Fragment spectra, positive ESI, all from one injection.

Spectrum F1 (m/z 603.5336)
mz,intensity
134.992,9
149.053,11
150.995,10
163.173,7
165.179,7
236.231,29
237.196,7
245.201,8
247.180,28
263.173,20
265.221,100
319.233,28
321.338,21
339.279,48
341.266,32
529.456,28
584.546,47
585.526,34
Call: Ion formula C39H71O4+; adduct and structure open. This scan alone may not settle the call. Some main peaks are unassigned, so the spectrum may be mixed. Elutes at 1407 s.

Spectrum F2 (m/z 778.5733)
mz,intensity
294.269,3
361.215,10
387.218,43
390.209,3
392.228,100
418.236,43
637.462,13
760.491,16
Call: Ion formula C45H81NO7P+; adduct and structure open. Likely class: Glycerophospholipids. This scan alone may not settle the call. Confidence 0.96. Elutes at 1314 s.
Fragment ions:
  637.462: C37H66O6P+ (C8H15NO lost)
  418.236: C20H37NO6P+

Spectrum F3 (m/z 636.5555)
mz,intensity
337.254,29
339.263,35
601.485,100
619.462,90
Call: Tentative composition C39H74NO5+. This scan alone may not settle the call. Some main peaks are unassigned, so the spectrum may be mixed. Elutes at 1351 s.

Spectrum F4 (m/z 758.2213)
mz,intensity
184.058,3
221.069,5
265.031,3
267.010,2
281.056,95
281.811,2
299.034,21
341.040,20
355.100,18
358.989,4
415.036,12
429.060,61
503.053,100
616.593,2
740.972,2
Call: Likely siloxane background ion. This scan alone may not settle the call. Confidence 0.93. Elutes at 1356 s.

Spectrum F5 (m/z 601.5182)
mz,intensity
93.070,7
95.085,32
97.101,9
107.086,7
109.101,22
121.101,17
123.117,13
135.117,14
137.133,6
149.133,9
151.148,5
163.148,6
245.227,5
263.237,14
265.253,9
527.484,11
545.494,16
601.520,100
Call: Tentative composition C39H69O4+. Confidence 0.85. Elutes at 1354 s.
Fragment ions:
  601.520: C39H69O4+ (precursor)
  545.494: C36H65O3+ (C3H4O lost)
  527.484: C36H63O2+ (C3H6O2 lost)
  265.253: C18H33O+
  263.237: C18H31O+
  245.227: C18H29+
  163.148: C12H19+
  151.148: C11H19+
  149.133: C11H17+
  137.133: C10H17+
  135.117: C10H15+
  123.117: C9H15+
  121.101: C9H13+
  109.101: C8H13+
  107.086: C8H11+
  97.101: C7H13+
  95.085: C7H11+
  93.070: C7H9+

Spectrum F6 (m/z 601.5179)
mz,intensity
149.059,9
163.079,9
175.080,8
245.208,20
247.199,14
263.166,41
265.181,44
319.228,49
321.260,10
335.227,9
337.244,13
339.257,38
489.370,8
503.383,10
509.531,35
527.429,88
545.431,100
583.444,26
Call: Tentative composition C39H69O4+. This scan alone may not settle the call. Some main peaks are unassigned, so the spectrum may be mixed. Elutes at 1345 s.

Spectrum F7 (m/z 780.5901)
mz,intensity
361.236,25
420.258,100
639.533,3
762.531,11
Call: Probably PE 40:3, C45H84NO8P, as [M+H-H2O]+. Confidence 0.78. Elutes at 1382 s.
Fragment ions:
  361.236: C22H33O4+

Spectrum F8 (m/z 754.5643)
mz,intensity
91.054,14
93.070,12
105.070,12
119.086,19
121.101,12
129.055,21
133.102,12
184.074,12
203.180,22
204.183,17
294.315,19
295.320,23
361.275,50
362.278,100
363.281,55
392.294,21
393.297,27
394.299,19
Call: By mass alone: 133.102 C10H13+, 129.055 C6H9O3+, 121.101 C9H13+, 119.086 C9H11+, 105.070 C8H9+, 93.070 C7H9+, 91.054 C7H7+. No formula scored well. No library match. Elutes at 1312 s.

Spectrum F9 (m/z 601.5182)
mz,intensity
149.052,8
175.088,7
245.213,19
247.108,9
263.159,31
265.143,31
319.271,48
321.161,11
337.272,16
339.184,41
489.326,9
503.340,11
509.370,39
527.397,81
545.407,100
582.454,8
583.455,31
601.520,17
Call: Tentative composition C39H69O4+. This scan alone may not settle the call. Some main peaks are unassigned, so the spectrum may be mixed. Elutes at 1354 s.

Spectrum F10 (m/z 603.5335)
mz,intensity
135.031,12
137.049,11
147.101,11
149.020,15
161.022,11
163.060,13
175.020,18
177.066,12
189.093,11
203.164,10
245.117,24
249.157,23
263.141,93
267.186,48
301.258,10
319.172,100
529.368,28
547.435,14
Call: Ion formula C39H71O4+; adduct and structure open. This scan alone may not settle the call. Elutes at 1277 s.

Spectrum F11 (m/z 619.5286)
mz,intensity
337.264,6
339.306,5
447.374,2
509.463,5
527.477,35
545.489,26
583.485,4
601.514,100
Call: Ion formula C39H71O5+; adduct and structure open. This scan alone may not settle the call. Elutes at 1347 s.

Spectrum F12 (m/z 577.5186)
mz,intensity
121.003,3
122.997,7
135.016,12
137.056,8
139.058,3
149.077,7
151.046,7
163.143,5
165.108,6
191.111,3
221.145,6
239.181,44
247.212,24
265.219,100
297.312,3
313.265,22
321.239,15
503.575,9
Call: Tentative composition C37H69O4+. Some main peaks are unassigned, so the spectrum may be mixed. Elutes at 1393 s.

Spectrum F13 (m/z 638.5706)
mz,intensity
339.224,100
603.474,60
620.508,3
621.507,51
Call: Ion formula C39H76NO5+; adduct and structure open. This scan alone may not settle the call. Some main peaks are unassigned, so the spectrum may be mixed. Elutes at 1398 s.

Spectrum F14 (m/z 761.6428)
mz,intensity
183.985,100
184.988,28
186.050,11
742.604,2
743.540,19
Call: Tentative composition C43H88N2O6P+. What was isolated is the M+2 isotope of that ion. Elutes at 1324 s.

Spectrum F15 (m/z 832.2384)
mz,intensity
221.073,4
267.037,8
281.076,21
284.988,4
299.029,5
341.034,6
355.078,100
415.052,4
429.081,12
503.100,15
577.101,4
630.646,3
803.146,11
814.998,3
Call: Likely siloxane background ion. This scan alone may not settle the call. Confidence 0.93. Elutes at 1405 s.

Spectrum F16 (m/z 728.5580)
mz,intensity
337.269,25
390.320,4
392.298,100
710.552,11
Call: Tentative composition C41H79NO7P+. This scan alone may not settle the call. Elutes at 1324 s.

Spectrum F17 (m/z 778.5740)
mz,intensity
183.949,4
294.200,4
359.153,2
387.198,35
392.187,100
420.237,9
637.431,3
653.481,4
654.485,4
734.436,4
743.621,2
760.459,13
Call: Ion formula C45H81NO7P+; adduct and structure open. This scan alone may not settle the call. Elutes at 1343 s.

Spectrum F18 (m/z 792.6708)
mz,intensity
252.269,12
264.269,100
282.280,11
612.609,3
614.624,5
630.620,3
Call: Probably HexCer 42:2;O2, C48H91NO8, as [M+H-H2O]+. Confidence 0.82. Elutes at 1409 s.
Fragment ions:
  614.624: C42H80NO+ (C6H10O6 lost)
  282.280: C18H36NO+
  264.269: C18H34N+
  252.269: C17H34N+

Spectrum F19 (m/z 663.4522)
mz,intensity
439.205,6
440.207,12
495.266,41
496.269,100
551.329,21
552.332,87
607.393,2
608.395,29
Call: Likely Tris(2,4-di-tert-butylphenyl)phosphate, CC(C)(C)c1ccc(OP(=O)(Oc2ccc(C(C)(C)C)cc2C(C)(C)C)Oc2ccc(C(C)(C)C)cc2C(C)(C)C)c(C(C)(C)C)c1 (C42H63O4P, [M+H]+). Elutes at 1269 s.

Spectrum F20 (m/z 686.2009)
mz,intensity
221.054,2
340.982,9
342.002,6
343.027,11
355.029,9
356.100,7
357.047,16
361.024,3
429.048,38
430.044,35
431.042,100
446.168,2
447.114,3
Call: Likely siloxane background ion. This scan alone may not settle the call. Confidence 0.93. Elutes at 1293 s.

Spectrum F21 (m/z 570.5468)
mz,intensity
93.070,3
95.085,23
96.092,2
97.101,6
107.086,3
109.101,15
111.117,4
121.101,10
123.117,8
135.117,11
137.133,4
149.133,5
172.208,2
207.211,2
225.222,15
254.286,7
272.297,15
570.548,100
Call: Tentative composition C35H72NO4+. This scan alone may not settle the call. Confidence 0.70. Elutes at 1358 s.
Fragment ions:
  570.548: C35H72NO4+ (precursor)
  225.222: C15H29O+
  207.211: C15H27+
  149.133: C11H17+
  137.133: C10H17+
  135.117: C10H15+
  123.117: C9H15+
  121.101: C9H13+
  111.117: C8H15+
  109.101: C8H13+
  107.086: C8H11+
  97.101: C7H13+
  95.085: C7H11+
  93.070: C7H9+

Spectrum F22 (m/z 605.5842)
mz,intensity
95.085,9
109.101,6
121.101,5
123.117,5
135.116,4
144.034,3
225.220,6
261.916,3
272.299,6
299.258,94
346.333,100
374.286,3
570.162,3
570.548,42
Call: Precursor loses H2O + NH3 to 570.548. By mass alone: 121.101 C9H13+, 109.101 C8H13+, 95.085 C7H11+. No formula scored well. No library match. Elutes at 1357 s.

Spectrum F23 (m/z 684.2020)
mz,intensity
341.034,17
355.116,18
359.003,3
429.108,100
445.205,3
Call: Likely siloxane background ion. This scan alone may not settle the call. Confidence 0.93. Elutes at 1301 s.

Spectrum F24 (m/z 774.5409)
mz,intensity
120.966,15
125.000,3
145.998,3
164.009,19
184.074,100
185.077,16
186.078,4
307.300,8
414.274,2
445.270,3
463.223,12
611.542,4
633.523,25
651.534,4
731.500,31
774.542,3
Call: Tentative composition C43H78NNaO7P+. Likely class: Glycerophospholipids. This scan alone may not settle the call. Confidence 0.75. Elutes at 1314 s.
Fragment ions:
  774.542: C43H78NNaO7P+ (precursor)
  731.500: C41H73NaO7P+ (C2H5N lost)
  611.542: C41H71O3+ (C2H7NNaO4P lost)
  463.223: C23H37NaO6P+
  307.300: C21H39O+
  164.009: C2H8NNaO4P+

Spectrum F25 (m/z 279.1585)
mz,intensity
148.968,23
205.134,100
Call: Ion formula C16H23O4+; adduct and structure open. This scan alone may not settle the call. Some main peaks are unassigned, so the spectrum may be mixed. Elutes at 1316 s.

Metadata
Mass spectrometer: LTQ Velos ETD
This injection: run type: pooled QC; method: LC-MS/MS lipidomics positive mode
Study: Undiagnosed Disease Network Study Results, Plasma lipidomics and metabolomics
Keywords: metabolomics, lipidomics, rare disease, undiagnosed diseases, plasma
